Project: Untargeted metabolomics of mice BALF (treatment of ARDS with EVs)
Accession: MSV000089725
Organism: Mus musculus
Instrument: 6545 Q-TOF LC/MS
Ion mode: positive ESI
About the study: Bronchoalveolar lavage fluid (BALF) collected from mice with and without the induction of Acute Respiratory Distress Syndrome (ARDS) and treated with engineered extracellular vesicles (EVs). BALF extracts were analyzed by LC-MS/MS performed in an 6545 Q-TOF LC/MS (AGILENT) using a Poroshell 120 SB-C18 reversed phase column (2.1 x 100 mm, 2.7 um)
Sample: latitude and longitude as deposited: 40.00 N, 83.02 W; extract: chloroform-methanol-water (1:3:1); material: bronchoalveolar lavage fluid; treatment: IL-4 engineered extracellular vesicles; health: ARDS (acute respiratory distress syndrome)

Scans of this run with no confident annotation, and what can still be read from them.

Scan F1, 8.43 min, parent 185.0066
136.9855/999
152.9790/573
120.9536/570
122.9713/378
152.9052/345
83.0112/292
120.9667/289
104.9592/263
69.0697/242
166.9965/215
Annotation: Reads as inorganic or metal-containing ion. A better scan would help confirm this.

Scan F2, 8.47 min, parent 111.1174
69.0694/999 "C5H9+ loss of C3H6"
55.0538/505 "C4H7+ loss of C4H8"
78.9839/221
60.9490/143
83.0824/101
111.1166/72 "C8H15+ (precursor)"
62.9911/71
60.9871/60
57.0703/41 "C4H9+ loss of C4H6"
Annotation: Likely formula C8H16O ([M+H-H2O]+, ion C8H15+). A better scan would help confirm this.

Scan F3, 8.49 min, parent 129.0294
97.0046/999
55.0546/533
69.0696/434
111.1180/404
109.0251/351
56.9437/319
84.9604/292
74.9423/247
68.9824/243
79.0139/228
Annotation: Reads as inorganic or metal-containing ion. A better scan would help confirm this.
